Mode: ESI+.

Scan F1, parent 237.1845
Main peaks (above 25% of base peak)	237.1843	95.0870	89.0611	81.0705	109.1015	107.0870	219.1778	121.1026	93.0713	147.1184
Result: C15H25O2+; most likely C15H24O2 as [M+H]+. No structure assigned. Observed at 181 s.

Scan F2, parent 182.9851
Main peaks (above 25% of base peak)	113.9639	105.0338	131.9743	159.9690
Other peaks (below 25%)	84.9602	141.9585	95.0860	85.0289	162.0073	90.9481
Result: Reads as inorganic or metal-containing ion. Estimated probability 0.80. Observed at 180 s.

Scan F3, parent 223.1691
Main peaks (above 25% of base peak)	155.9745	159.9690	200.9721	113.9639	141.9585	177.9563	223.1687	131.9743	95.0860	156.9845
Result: Ion formula probably C14H23O2+. Some main peaks are unassigned, so the spectrum may be mixed. Observed at 180 s.

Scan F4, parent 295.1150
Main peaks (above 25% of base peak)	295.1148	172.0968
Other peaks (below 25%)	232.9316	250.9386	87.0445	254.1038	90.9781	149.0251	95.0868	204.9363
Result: Ion formula probably C13H20NaO6+. This spectrum alone may not be enough to confirm it. Observed at 173 s.

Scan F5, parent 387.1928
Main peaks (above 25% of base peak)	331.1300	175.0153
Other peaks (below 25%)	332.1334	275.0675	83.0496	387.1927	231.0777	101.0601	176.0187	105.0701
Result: Precursor loses C4H8 to 331.1300. Ranked ion formulas (unconfirmed): C19H32O6P+, score 0.53; C24H28NaO3+, score 0.10. If right, neutral C19H31O6P, [M+H]+. Under C19H32O6P+: assigned ions: 331.1300 C15H24O6P+, 275.0675 C11H16O6P+, 231.0777 C10H16O4P+, 175.0153 C6H8O4P+, 105.0701 C8H9+, 101.0601 C5H9O2+, 83.0496 C5H7O+. Observed at 180 s.

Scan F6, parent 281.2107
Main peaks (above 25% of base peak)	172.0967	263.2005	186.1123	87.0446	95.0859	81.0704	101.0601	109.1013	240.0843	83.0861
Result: The ion is C17H29O3+. Estimated probability 0.97. Observed at 190 s.
Peak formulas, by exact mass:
81.0704 C6H9+
83.0861 C6H11+
87.0446 C4H7O2+
95.0859 C7H11+
101.0601 C5H9O2+
109.1013 C8H13+
263.2005 C17H27O2+

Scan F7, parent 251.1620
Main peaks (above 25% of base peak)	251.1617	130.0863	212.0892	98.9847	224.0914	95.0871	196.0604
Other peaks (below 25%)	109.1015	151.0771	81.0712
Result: The ion is C13H24NaO3+. Another ion of the same compound would help confirm this. Some main peaks are unassigned, so the spectrum may be mixed. Observed at 178 s.

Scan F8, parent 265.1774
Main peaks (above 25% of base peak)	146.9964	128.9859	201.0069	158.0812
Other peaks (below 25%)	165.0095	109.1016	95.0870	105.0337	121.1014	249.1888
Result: Fragments with one fitting formula: 109.1016 C8H13+. Observed at 186 s.

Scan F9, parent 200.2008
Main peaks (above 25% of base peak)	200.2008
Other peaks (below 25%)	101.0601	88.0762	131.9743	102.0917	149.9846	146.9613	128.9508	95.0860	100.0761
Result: C12H26NO+; most likely C12H25NO as [M+H]+. No structure assigned. Observed at 196 s.

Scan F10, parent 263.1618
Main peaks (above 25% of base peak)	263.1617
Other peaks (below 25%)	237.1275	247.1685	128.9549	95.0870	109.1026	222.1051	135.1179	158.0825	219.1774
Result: Ion formula probably C14H24NaO3+. This spectrum alone may not be enough to confirm it. Observed at 179 s.

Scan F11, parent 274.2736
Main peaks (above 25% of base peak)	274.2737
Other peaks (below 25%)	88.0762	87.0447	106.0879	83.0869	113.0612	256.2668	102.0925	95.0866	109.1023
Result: The ion is C16H36NO2+. Observed at 173 s.

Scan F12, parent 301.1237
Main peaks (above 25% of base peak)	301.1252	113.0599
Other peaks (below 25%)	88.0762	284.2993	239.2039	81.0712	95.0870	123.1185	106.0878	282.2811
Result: Fragments with one fitting formula: 113.0599 C6H9O2+, 88.0762 C4H10NO+. Observed at 187 s.

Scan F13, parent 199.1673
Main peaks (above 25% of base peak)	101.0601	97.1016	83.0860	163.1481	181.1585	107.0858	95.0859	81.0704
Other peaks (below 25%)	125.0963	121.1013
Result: C12H23O2+; most likely C12H22O2 as [M+H]+. No structure assigned. Estimated probability 0.79. Observed at 199 s.
Peak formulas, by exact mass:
81.0704 C6H9+
83.0860 C6H11+
95.0859 C7H11+
97.1016 C7H13+
101.0601 C5H9O2+
107.0858 C8H11+
121.1013 C9H13+
125.0963 C8H13O+
163.1481 C12H19+
181.1585 C12H21O+

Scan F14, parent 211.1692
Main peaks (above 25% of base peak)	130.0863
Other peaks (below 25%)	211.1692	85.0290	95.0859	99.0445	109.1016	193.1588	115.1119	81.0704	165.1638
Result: C13H23O2+; most likely C13H22O2 as [M+H]+. No structure assigned. Some main peaks are unassigned, so the spectrum may be mixed. Observed at 198 s.

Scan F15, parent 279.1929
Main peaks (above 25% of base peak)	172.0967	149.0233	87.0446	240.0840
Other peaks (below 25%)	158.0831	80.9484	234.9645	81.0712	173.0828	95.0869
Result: Fragments with one fitting formula: 87.0446 C4H7O2+. Observed at 174 s.

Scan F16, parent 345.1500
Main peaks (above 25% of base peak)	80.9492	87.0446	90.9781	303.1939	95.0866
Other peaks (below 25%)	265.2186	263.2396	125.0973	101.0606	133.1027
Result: Fragments with one fitting formula: 87.0446 C4H7O2+. Observed at 190 s.

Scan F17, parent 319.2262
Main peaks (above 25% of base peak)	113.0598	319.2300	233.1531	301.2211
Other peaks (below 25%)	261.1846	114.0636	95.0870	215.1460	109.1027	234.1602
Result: Ranked ion formulas (unconfirmed): C20H31O3+, score 0.62. Under C20H31O3+: main product ions: 261.1846 C17H25O2+, 233.1531 C15H21O2+, 113.0598 C6H9O2+. Observed at 190 s.

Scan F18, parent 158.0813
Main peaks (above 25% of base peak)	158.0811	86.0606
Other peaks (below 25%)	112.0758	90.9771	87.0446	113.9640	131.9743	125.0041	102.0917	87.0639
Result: The ion is C7H12NO3+. A better scan would help confirm this. Estimated probability 0.98. Observed at 199 s.
Peak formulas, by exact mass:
86.0606 C4H8NO+
87.0446 C4H7O2+
102.0917 C5H12NO+
112.0758 C6H10NO+
158.0811 precursor

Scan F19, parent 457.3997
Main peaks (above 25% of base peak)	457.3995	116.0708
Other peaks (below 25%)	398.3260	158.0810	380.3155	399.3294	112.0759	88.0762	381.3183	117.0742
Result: The ion is C26H53N2O4+. A better scan would help confirm this. Estimated probability 0.90. Observed at 197 s.
Peak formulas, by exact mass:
88.0762 C4H10NO+
112.0759 C6H10NO+
116.0708 C5H10NO2+
158.0810 C7H12NO3+
380.3155 C23H42NO3+
398.3260 C23H44NO4+
457.3995 precursor

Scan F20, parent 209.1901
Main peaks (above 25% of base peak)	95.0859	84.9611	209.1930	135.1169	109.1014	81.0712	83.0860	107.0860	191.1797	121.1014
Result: Precursor loses H2O to 191.1797. Fragments with one fitting formula: 135.1169 C10H15+, 121.1014 C9H13+, 109.1014 C8H13+, 107.0860 C8H11+, 95.0859 C7H11+, 83.0860 C6H11+. Observed at 180 s.

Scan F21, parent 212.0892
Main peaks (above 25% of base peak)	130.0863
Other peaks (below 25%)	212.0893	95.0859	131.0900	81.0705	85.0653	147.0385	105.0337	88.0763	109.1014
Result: C8H15NNaO4+; most likely C8H15NO4 as [M+Na]+. No structure assigned. Likely class: Carboxylic acids and derivatives. Estimated probability 0.75. Observed at 188 s.
Chance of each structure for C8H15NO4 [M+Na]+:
CC(=O)OCCN(CCO)C(C)=O (in silico) 15%
other 85%
Peak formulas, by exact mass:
81.0705 C6H9+
85.0653 C5H9O+
88.0763 C4H10NO+
95.0859 C7H11+
105.0337 C7H5O+
109.1014 C8H13+
130.0863 C6H12NO2+
212.0893 precursor

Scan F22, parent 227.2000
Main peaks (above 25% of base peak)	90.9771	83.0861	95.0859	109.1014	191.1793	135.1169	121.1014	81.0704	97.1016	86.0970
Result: Precursor loses 2 H2O to 191.1793. Fragments with one fitting formula: 109.1014 C8H13+, 97.1016 C7H13+, 95.0859 C7H11+, 83.0861 C6H11+, 81.0704 C6H9+. Observed at 179 s.

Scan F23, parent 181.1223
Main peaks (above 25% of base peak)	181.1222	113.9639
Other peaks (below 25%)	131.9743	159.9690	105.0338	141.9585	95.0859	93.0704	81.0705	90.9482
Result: Ion formula probably C11H17O2+. This spectrum alone may not be enough to confirm it. Observed at 177 s.

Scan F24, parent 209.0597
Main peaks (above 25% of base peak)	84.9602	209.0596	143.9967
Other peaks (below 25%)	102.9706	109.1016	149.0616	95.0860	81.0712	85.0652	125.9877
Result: Fragments with one fitting formula: 95.0860 C7H11+, 85.0652 C5H9O+. Observed at 178 s.

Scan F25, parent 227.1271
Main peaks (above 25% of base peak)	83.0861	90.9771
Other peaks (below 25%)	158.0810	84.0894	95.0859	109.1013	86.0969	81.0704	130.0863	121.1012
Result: [M+H]+ of C12H18O4; a weak lead is 1,6-Bis(acryloyloxy)hexane, C=CC(=O)OCCCCCCOC(=O)C=C or something close to it. Estimated probability 0.52. Observed at 191 s.
Chance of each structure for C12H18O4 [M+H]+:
1,6-Bis(acryloyloxy)hexane, C=CC(=O)OCCCCCCOC(=O)C=C 45%
(3-methyl-5-prop-2-enoyloxypentyl) prop-2-enoate, C=CC(=O)OCCC(C)CCOC(=O)C=C 8%
5-prop-2-enoyloxyhexyl prop-2-enoate, C=CC(=O)OCCCCC(C)OC(=O)C=C 4%
2-prop-2-enoyloxyhexyl prop-2-enoate, C=CC(=O)OCC(CCCC)OC(=O)C=C 4%
other 39%
Peak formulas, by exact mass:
81.0704 C6H9+
83.0861 C6H11+
95.0859 C7H11+
109.1013 C8H13+
121.1012 C9H13+

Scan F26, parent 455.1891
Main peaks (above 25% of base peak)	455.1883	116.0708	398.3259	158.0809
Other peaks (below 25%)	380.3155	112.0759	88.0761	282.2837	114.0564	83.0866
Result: Fragments with one fitting formula: 158.0809 C7H12NO3+, 116.0708 C5H10NO2+, 112.0759 C6H10NO+, 88.0761 C4H10NO+. Observed at 197 s.

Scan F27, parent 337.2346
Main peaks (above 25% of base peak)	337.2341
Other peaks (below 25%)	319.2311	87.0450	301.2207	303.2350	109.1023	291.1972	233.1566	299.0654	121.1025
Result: Ion formula probably C18H34NaO4+. This spectrum alone may not be enough to confirm it. Observed at 191 s.

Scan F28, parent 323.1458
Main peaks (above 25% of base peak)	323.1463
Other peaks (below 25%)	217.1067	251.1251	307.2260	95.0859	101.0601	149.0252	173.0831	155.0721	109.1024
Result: Fragments with one fitting formula: 101.0601 C5H9O2+, 95.0859 C7H11+. Observed at 197 s.

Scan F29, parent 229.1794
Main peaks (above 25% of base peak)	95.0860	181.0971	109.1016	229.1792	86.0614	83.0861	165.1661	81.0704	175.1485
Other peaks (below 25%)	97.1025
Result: C13H25O3+; most likely C13H24O3 as [M+H]+. No structure assigned. Observed at 174 s.

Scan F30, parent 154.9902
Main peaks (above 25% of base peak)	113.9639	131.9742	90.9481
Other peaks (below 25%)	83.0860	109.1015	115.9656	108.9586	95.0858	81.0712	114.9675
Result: Probably not a sample metabolite as such: iron adduct ion, FeC4H7N2O+. Estimated probability 0.92. Observed at 190 s.

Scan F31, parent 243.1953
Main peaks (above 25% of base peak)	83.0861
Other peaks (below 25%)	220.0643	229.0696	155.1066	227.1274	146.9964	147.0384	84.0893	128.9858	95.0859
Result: C14H27O3+; most likely C14H26O3 as [M+H]+. No structure assigned. Estimated probability 0.77. Observed at 184 s.
Peak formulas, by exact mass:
83.0861 C6H11+
155.1066 C9H15O2+

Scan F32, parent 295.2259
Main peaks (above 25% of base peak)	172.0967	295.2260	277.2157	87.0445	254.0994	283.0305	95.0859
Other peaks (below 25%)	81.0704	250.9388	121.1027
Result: The ion is C18H31O3+. A better scan would help confirm this. Some main peaks are unassigned, so the spectrum may be mixed. Observed at 193 s.

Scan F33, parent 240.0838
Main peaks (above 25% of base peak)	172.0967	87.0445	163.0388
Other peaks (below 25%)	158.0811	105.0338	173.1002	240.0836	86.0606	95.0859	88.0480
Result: Ion formula probably C9H15NNaO5+. Another ion of the same compound would help confirm this. Estimated probability 0.78. Observed at 186 s.
Peak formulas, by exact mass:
86.0606 C4H8NO+
87.0445 C4H7O2+
105.0338 C7H5O+
158.0811 C7H12NO3+
163.0388 C9H7O3+
172.0967 C8H14NO3+
240.0836 precursor

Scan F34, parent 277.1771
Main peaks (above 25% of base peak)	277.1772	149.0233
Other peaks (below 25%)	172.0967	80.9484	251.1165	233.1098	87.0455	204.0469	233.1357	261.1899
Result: Fragments with one fitting formula: 172.0967 C8H14NO3+. Observed at 183 s.

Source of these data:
Acquired on: Q-Exactive
Preparation in this study: Methanol extracts of Rothia isolates analysed by non-targeted LC-MS/MS on a Q-Exactive.
Run type: medium control
Extract: methanol
Project: Rothia Isolates
